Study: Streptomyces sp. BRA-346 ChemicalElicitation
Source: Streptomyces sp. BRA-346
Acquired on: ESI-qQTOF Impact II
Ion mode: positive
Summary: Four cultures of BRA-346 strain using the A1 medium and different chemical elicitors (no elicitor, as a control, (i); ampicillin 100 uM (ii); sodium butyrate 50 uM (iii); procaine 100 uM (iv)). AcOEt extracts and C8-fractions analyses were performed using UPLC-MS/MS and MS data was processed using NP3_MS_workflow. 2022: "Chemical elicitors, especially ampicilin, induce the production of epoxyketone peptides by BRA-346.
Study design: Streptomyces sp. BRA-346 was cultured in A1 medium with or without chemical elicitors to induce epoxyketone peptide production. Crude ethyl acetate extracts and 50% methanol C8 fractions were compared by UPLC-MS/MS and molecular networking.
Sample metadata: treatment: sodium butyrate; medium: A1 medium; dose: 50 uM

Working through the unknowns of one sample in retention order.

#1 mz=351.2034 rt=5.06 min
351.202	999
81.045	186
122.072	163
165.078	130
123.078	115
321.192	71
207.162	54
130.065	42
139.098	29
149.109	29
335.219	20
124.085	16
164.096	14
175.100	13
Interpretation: Losses from the precursor: CH2O to 321.192. Low-mass fragments fit 130.065 C9H8N+, 81.045 C4H5N2+. Possible markers: 130.065 (indole methylene).

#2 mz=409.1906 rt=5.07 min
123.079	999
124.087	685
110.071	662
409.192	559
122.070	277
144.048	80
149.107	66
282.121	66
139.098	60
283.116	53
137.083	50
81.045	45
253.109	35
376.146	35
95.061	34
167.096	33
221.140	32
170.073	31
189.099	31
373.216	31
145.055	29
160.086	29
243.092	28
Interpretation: Low-mass fragments fit 149.107 C9H13N2+, 139.098 C6H11N4+, 124.087 C6H10N3+.

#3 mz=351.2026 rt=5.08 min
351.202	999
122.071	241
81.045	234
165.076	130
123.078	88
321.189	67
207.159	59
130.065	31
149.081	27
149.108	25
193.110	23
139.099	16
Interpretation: Formula candidates: C17H27N4O4+ (score 0.45, explains 91%). Low-mass fragments fit 149.108 C9H13N2+, 130.065 C9H8N+, 81.045 C4H5N2+.

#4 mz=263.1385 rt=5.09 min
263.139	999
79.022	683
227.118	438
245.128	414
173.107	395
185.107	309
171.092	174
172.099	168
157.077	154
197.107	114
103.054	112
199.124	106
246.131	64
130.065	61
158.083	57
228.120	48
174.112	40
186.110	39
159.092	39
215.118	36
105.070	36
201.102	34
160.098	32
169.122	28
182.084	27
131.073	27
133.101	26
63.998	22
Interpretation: Ion C14H19N2O3+, likely [M+H]+ of C14H18N2O3; structure open.
Assigned peaks: 103.054: C8H7+ (loss of C6H12N2O3); 105.070: C8H9+ (loss of C6H10N2O3); 130.065: C9H8N+ (loss of C5H11NO3); 157.077: C10H9N2+ (loss of C4H10O3); 159.092: C10H11N2+ (loss of C4H8O3); 169.122: C10H17O2+ (loss of C4H2N2O); 171.092: C11H11N2+ (loss of C3H8O3); 172.099: C11H12N2+•; 173.107: C11H13N2+ (loss of C3H6O3); 185.107: C12H13N2+ (loss of C2H6O3); 197.107: C13H13N2+ (loss of CH6O3); 199.124: C13H15N2+ (loss of CH2O2 + H2O); 201.102: C12H13N2O+ (loss of C2H6O2); 215.118: C13H15N2O+ (loss of CH4O2); 227.118: C14H15N2O+ (loss of 2 H2O); 245.128: C14H17N2O2+ (loss of H2O); 263.139: C14H19N2O3+ (precursor)
Chance of each structure for C14H18N2O3 [M+H]+: Cc1cc2ncc(CC(O)C(O)CO)nc2cc1C (in silico) (0.15); none of these (0.85)

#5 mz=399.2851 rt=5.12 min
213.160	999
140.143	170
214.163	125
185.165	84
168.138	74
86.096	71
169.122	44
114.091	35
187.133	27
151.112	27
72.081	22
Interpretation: Formula candidates: C21H39N2O5+ (score 0.85, explains 88%). The first would be C21H38N2O5 as [M+H]+. If C21H39N2O5+: fragments: 213.160 C11H21N2O2+, 185.165 C10H21N2O+, 169.122 C10H17O2+, 168.138 C10H18NO+, 140.143 C9H18N+, 86.096 C5H12N+.

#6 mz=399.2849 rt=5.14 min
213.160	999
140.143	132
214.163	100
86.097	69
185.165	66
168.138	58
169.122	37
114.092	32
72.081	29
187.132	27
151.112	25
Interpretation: Formula candidates: C21H39N2O5+ (score 0.84, explains 91%). The first would be C21H38N2O5 as [M+H]+. If C21H39N2O5+: assigned ions: 213.160 C11H21N2O2+, 185.165 C10H21N2O+, 168.138 C10H18NO+, 140.143 C9H18N+, 86.097 C5H12N+.

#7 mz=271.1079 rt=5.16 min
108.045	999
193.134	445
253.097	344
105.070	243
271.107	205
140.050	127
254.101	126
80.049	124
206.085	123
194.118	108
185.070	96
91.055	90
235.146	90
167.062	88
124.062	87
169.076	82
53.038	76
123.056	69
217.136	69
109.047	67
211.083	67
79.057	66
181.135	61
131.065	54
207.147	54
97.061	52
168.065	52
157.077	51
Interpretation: Ion C15H15N2O3+, likely [M+H]+ of C15H14N2O3; structure open.
Assigned peaks: 53.038: C4H5+; 80.049: C5H6N+ (loss of C10H9NO3); 91.055: C7H7+ (loss of C8H8N2O3); 105.070: C8H9+ (loss of C7H6N2O3); 108.045: C6H6NO+ (loss of C9H9NO2); 123.056: C6H7N2O+ (loss of C9H8O2); 140.050: C10H6N+ (loss of C5H9NO3); 168.065: C8H10NO3+ (loss of C7H5N); 169.076: C11H9N2+ (loss of C4H6O3); 185.070: C11H9N2O+ (loss of C4H6O2); 253.097: C15H13N2O2+ (loss of H2O); 271.107: C15H15N2O3+ (precursor)

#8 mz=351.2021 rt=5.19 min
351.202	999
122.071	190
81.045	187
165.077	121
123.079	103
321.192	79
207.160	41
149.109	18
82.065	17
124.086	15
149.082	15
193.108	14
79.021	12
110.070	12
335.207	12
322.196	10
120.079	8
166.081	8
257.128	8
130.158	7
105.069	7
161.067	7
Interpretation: Formula candidates: C17H27N4O4+ (score 0.27, explains 82%). Losses from the precursor: CH2O to 321.192. Low-mass fragments fit 124.086 C6H10N3+, 82.065 C5H8N+, 81.045 C4H5N2+.
